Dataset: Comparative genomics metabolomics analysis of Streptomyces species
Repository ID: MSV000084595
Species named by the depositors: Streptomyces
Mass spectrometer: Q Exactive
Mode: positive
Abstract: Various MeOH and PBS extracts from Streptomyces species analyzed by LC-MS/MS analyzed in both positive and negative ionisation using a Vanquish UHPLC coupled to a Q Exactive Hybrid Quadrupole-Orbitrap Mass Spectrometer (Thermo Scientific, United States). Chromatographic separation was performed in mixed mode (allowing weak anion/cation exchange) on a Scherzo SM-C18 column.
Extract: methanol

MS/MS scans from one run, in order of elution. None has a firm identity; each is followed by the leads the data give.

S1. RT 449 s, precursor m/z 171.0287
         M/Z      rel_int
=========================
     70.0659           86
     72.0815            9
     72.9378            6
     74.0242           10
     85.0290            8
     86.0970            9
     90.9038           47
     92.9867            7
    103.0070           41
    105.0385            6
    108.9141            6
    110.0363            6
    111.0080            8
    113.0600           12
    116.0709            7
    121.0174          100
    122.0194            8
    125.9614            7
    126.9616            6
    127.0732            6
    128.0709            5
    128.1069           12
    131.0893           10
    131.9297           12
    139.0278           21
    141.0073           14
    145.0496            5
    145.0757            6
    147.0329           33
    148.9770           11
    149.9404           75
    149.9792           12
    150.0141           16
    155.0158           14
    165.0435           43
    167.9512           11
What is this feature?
By mass alone: 111.0080 C5H3O3+, 85.0290 C4H5O2+. Formula: undetermined. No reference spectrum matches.

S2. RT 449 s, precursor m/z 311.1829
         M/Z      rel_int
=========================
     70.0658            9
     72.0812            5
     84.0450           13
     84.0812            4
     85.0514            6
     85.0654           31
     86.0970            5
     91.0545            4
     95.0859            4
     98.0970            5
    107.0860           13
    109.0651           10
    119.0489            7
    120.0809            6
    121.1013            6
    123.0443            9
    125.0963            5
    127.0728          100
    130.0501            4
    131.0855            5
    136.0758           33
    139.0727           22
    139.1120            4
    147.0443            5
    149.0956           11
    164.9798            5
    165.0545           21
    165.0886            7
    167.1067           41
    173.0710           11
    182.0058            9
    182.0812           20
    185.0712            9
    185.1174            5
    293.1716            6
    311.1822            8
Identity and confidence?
Candidate ion formulas, none certain: C13H23N6O3+ 0.74. Under C13H23N6O3+: fragments: 185.0712 C11H9N2O+, 182.0812 C9H12NO3+, 173.0710 C10H9N2O+, 165.0886 C6H9N6+, 165.0545 C9H9O3+, 147.0443 C9H7O2+, 139.1120 C9H15O+, 136.0758 C8H10NO+, 130.0501 C5H8NO3+, 125.0963 C8H13O+, 123.0443 C7H7O2+, 121.1013 C9H13+, 120.0809 C8H10N+, 119.0489 C8H7O+, 109.0651 C7H9O+, 107.0860 C8H11+, 98.0970 C6H12N+, 91.0545 C7H7+, 86.0970 C5H12N+, 85.0654 C5H9O+, 84.0812 C5H10N+, 84.0450 C4H6NO+, 72.0812 C4H10N+, 70.0658 C4H8N+. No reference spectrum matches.

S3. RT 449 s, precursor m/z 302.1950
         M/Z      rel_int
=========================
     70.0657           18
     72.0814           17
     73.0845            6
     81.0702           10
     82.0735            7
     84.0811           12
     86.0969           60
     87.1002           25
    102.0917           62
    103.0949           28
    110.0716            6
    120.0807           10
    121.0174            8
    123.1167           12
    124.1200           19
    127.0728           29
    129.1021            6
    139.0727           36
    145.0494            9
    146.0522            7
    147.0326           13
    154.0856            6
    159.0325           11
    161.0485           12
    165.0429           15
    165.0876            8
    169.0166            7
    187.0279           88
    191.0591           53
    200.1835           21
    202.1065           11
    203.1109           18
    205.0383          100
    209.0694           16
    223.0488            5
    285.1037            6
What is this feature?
By mass alone: 129.1021 C6H13N2O+, 123.1167 C9H15+, 120.0807 C8H10N+, 110.0716 C5H8N3+, 102.0917 C5H12NO+, 86.0969 C5H12N+, 84.0811 C5H10N+, 81.0702 C6H9+, 72.0814 C4H10N+, 70.0657 C4H8N+. Often a marker: 86.0969 (leucine or isoleucine immonium), 70.0657 (proline immonium); isomers are possible. Formula: undetermined. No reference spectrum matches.

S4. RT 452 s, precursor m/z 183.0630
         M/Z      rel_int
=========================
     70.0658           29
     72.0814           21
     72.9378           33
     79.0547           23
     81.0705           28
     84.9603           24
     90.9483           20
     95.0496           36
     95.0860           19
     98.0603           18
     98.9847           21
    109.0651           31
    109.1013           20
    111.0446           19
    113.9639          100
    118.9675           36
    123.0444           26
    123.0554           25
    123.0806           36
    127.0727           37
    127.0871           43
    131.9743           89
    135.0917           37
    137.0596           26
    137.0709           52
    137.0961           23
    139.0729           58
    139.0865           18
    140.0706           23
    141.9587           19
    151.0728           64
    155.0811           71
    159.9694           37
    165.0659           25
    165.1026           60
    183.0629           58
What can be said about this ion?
Neutral losses: CO2 to 139.0729. By mass alone: 137.0709 C7H9N2O+, 123.0554 C6H7N2O+, 111.0446 C6H7O2+, 81.0705 C6H9+. Formula: undetermined. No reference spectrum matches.

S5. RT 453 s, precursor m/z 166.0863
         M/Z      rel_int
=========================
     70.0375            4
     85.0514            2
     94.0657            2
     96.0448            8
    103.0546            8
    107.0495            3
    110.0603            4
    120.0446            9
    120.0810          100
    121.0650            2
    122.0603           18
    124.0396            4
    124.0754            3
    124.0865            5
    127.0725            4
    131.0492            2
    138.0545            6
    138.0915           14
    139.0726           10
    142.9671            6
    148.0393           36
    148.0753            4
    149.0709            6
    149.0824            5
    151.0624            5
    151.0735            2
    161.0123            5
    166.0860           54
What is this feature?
Ion C9H12NO2+, likely [M+H]+ of C9H11NO2; structure open. A better scan would help confirm this.
Annotated peaks: 96.0448 C5H6NO+ (C4H6O lost) | 103.0546 C8H7+ (CH5NO2 lost) | 120.0446 C7H6NO+ (C2H6O lost) | 120.0810 C8H10N+ (CH2O2 lost) | 122.0603 C7H8NO+ (C2H4O lost) | 138.0545 C7H8NO2+ (C2H4 lost) | 138.0915 C8H12NO+ (CO lost) | 166.0860 C9H12NO2+ precursor

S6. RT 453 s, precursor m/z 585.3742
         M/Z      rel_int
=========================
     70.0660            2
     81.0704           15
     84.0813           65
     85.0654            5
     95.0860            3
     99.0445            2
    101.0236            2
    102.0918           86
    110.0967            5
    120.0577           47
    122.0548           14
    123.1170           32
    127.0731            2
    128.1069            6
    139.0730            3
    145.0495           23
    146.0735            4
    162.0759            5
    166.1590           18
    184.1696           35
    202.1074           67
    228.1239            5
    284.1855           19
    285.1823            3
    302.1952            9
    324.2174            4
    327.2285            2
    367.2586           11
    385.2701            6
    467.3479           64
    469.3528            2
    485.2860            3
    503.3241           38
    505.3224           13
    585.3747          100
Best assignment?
Ion C30H53N2O9+, likely [M+H]+ of C30H52N2O9; structure open. A better scan would help confirm this.
Ranked candidates for C30H52N2O9 [M+H]+: CC1(C)CC(O)CC(C)(C)N1CCOC(=O)CCC(=O)OC1CC(C)(C)N(CCOC(=O)CCC(=O)O)C(C)(C)C1 (in silico): 0.12 | none of these: 0.88
Annotated peaks: 81.0704 C6H9+ | 84.0813 C5H10N+ | 85.0654 C5H9O+ | 102.0918 C5H12NO+ | 110.0967 C7H12N+ | 120.0577 C8H8O+• | 123.1170 C9H15+ | 128.1069 C7H14NO+ | 145.0495 C6H9O4+ | 162.0759 C6H12NO4+ | 166.1590 C11H20N+ | 184.1696 C11H22NO+ | 202.1074 C9H16NO4+ | 228.1239 C11H18NO4+ | 284.1855 C15H26NO4+ | 324.2174 C18H30NO4+ | 385.2701 C20H37N2O5+ | 467.3479 C26H47N2O5+ | 503.3241 C26H47O9+ (C4H6N2 lost) | 585.3747 C30H53N2O9+ precursor

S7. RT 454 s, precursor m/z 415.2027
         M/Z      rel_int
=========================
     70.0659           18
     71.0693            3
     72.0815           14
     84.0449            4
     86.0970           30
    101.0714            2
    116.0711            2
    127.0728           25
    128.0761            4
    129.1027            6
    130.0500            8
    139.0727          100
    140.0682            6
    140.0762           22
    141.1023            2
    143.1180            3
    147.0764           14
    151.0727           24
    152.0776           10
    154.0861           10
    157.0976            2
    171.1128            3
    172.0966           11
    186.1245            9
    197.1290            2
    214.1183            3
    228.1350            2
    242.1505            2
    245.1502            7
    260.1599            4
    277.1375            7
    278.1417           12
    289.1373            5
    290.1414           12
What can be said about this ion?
By mass alone: 147.0764 C5H11N2O3+, 130.0500 C5H8NO3+, 129.1027 C6H13N2O+, 86.0970 C5H12N+, 72.0815 C4H10N+. Often a marker: 86.0970 (leucine or isoleucine immonium); isomers are possible. Formula: undetermined. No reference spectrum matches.

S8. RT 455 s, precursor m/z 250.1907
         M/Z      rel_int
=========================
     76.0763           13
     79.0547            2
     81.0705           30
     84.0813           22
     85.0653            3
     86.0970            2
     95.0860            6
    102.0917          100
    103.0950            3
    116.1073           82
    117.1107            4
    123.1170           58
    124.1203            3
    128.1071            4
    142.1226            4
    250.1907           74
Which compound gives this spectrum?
By mass alone: 123.1170 C9H15+, 116.1073 C6H14NO+, 102.0917 C5H12NO+, 95.0860 C7H11+, 84.0813 C5H10N+, 81.0705 C6H9+, 76.0763 C3H10NO+. Often a marker: 84.0813 (lysine or pipecolate immonium); isomers are possible. Candidate ion formulas, none certain: C14H24N3O+ 0.24. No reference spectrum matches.

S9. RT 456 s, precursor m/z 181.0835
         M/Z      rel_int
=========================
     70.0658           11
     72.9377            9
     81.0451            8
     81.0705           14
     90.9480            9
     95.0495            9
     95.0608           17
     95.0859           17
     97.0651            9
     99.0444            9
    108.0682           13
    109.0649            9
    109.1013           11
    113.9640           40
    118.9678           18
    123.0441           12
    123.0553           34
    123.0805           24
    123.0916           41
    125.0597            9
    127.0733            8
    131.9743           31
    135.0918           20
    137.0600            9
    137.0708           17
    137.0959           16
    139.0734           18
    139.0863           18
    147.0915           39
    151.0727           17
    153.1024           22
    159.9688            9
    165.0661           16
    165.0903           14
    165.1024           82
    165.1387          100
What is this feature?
Neutral losses: CH2O to 151.0727, C2H2O to 139.0734. By mass alone: 137.0600 C8H9O2+, 135.0918 C8H11N2+, 125.0597 C7H9O2+, 123.0916 C7H11N2+, 123.0553 C6H7N2O+, 123.0441 C7H7O2+, 109.1013 C8H13+, 109.0649 C7H9O+, 99.0444 C5H7O2+, 97.0651 C6H9O+, 95.0859 C7H11+, 81.0705 C6H9+. Formula: undetermined. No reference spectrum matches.

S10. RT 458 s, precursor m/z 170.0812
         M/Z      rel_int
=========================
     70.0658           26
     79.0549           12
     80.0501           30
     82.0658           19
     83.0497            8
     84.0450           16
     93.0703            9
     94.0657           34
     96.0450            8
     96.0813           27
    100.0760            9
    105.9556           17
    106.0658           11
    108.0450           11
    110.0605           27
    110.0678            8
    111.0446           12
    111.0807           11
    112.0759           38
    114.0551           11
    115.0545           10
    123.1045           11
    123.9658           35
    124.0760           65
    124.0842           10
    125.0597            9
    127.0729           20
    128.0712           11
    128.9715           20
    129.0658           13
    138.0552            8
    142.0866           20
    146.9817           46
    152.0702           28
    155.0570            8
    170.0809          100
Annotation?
Ion C8H12NO3+, likely [M+H]+ of C8H11NO3; structure open.
Annotated peaks: 70.0658 C4H8N+ | 79.0549 C6H7+ (C2H5NO3 lost) | 80.0501 C5H6N+ (C3H6O3 lost) | 82.0658 C5H8N+ (C3H4O3 lost) | 83.0497 C5H7O+ (C3H5NO2 lost) | 84.0450 C4H6NO+ (C4H6O2 lost) | 93.0703 C7H9+ (CH3NO3 lost) | 94.0657 C6H8N+ (C2H4O3 lost) | 96.0450 C5H6NO+ (C3H6O2 lost) | 96.0813 C6H10N+ (C2H2O3 lost) | 100.0760 C5H10NO+ (C3H2O2 lost) | 106.0658 C7H8N+ (CH2O2 + H2O lost) | 108.0450 C6H6NO+ (C2H6O2 lost) | 110.0605 C6H8NO+ (C2H4O2 lost) | 111.0446 C6H7O2+ (C2H5NO lost) | 111.0807 C7H11O+ (CHNO2 lost) | 112.0759 C6H10NO+ (C2H2O2 lost) | 114.0551 C5H8NO2+ (C3H4O lost) | 124.0760 C7H10NO+ (CH2O2 lost) | 125.0597 C7H9O2+ (CH3NO lost) | 128.0712 C6H10NO2+ (C2H2O lost) | 138.0552 C7H8NO2+ (CH4O lost) | 142.0866 C7H12NO2+ (CO lost) | 152.0702 C8H10NO2+ (H2O lost) | 170.0809 C8H12NO3+ precursor

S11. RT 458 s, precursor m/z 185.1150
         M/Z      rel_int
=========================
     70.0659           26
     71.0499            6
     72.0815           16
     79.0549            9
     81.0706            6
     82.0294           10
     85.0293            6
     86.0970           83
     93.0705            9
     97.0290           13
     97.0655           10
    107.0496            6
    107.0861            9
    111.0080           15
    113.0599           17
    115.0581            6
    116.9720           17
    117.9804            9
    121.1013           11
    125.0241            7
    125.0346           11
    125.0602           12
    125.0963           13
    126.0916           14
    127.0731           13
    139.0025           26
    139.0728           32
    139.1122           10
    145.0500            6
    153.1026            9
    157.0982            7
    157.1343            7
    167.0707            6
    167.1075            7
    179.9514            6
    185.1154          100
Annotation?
Neutral losses: C2H6O to 139.0728. By mass alone: 153.1026 C8H13N2O+, 126.0916 C7H12NO+, 125.0602 C7H9O2+, 113.0599 C6H9O2+. Formula: undetermined. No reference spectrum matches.

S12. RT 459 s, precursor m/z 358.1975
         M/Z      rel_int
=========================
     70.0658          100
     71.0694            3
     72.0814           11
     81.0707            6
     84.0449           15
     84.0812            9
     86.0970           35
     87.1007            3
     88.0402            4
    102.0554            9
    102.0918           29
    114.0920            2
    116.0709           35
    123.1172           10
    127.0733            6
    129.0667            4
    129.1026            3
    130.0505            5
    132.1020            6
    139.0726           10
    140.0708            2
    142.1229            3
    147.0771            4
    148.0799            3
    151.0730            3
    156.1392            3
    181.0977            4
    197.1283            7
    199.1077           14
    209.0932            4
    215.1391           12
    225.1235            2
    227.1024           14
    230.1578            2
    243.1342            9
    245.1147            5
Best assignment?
[M+H]+ of C16H27N3O6; a weak lead is Ile-Glu-Pro, CCC(C)C(N)C(=O)NC(CCC(=O)O)C(=O)N1CCCC1C(=O)O or something close to it. Class: Carboxylic acids and derivatives.
Ranked candidates for C16H27N3O6 [M+H]+: Glu-Leu-Pro, CC(C)CC(NC(=O)C(N)CCC(=O)O)C(=O)N1CCCC1C(=O)O: 0.09 | Ile-Glu-Pro, CCC(C)C(N)C(=O)NC(CCC(=O)O)C(=O)N1CCCC1C(=O)O: 0.05 | Leu-Glu-Pro, CC(C)CC(N)C(=O)NC(CCC(=O)O)C(=O)N1CCCC1C(=O)O: 0.04 | Glu-Ile-Pro, CCC(C)C(NC(=O)C(N)CCC(=O)O)C(=O)N1CCCC1C(=O)O: 0.03 | none of these: 0.79
Annotated peaks: 70.0658 C4H8N+ | 72.0814 C4H10N+ | 81.0707 C6H9+ | 84.0449 C4H6NO+ | 84.0812 C5H10N+ | 86.0970 C5H12N+ | 102.0554 C4H8NO2+ | 102.0918 C5H12NO+ | 116.0709 C5H10NO2+ | 123.1172 C9H15+ | 130.0505 C5H8NO3+ | 132.1020 C6H14NO2+ | 139.0726 C3H11N2O4+ | 181.0977 C9H13N2O2+ | 197.1283 C10H17N2O2+ | 199.1077 C9H15N2O3+ | 215.1391 C10H19N2O3+ | 227.1024 C10H15N2O4+ | 243.1342 C11H19N2O4+ | 245.1147 C10H17N2O5+

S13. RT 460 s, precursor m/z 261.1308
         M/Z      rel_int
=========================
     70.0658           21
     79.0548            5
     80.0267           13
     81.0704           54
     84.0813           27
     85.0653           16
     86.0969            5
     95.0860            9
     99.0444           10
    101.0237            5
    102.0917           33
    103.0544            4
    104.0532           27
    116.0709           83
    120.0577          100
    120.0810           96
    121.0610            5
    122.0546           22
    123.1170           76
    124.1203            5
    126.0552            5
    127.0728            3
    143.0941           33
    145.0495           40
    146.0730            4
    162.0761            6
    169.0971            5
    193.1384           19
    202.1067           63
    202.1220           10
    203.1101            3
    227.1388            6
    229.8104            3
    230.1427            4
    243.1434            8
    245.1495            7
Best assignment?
By mass alone: 126.0552 C6H8NO2+, 123.1170 C9H15+, 120.0810 C8H10N+, 116.0709 C5H10NO2+, 102.0917 C5H12NO+, 95.0860 C7H11+, 86.0969 C5H12N+, 85.0653 C5H9O+, 84.0813 C5H10N+, 81.0704 C6H9+, 79.0548 C6H7+. Often a marker: 120.0810 (phenylalanine immonium), 84.0813 (lysine or pipecolate immonium); isomers are possible. Formula: undetermined. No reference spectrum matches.

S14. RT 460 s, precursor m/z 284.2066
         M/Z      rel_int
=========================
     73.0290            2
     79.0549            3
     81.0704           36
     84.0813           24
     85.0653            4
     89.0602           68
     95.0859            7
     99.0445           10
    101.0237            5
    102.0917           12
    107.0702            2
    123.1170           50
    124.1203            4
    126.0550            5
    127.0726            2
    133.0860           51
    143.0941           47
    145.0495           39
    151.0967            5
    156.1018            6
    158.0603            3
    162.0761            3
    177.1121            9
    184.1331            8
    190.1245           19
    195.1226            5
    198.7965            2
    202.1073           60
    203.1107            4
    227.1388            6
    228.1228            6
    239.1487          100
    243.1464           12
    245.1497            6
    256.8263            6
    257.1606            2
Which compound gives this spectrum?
Composition C12H30NO6+; not identified further. A better scan would help confirm this.
Annotated peaks: 81.0704 C6H9+ | 89.0602 C4H9O2+ | 95.0859 C7H11+ | 99.0445 C5H7O2+ | 101.0237 C4H5O3+ | 123.1170 C9H15+ | 133.0860 C6H13O3+ | 145.0495 C6H9O4+ | 151.0967 C6H15O4+ | 156.1018 C8H14NO2+ | 184.1331 C10H18NO2+ | 195.1226 C8H19O5+ (C4H11NO lost) | 239.1487 C10H23O6+ (C2H7N lost)

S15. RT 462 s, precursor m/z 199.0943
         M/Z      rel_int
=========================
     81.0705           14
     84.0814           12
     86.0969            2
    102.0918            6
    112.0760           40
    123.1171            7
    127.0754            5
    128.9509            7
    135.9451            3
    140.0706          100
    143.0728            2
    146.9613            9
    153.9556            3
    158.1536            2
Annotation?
By mass alone: 140.0706 C7H10NO2+, 127.0754 C7H11O2+. Formula: undetermined. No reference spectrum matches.

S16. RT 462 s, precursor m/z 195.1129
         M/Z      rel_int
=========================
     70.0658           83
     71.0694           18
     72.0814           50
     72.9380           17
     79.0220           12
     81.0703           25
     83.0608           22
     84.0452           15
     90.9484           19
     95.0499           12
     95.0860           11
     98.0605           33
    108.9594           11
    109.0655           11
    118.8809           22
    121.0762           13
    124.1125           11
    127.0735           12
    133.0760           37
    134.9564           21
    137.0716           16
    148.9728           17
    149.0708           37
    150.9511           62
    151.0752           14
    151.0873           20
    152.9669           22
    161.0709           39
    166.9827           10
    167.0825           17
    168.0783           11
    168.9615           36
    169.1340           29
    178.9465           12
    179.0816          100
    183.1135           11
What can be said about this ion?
Best ion formula, uncertain: C10H15N2O2+. A better scan would help confirm this.
Annotated peaks: 70.0658 C4H8N+ | 72.0814 C4H10N+ | 81.0703 C6H9+ | 83.0608 C4H7N2+ | 84.0452 C4H6NO+ | 95.0499 C6H7O+ | 95.0860 C7H11+ | 98.0605 C5H8NO+ (C5H7NO lost) | 109.0655 C7H9O+ (C3H6N2O lost) | 121.0762 C7H9N2+ (C3H6O2 lost) | 124.1125 C8H14N+ (C2HNO2 lost) | 133.0760 C8H9N2+ (C2H6O2 lost) | 137.0716 C7H9N2O+ (C3H6O lost) | 149.0708 C8H9N2O+ (C2H6O lost) | 151.0752 C9H11O2+ (CH4N2 lost) | 151.0873 C8H11N2O+ (C2H4O lost) | 161.0709 C9H9N2O+ (CH6O lost) | 167.0825 C8H11N2O2+ (C2H4 lost) | 179.0816 C9H11N2O2+ (CH4 lost)
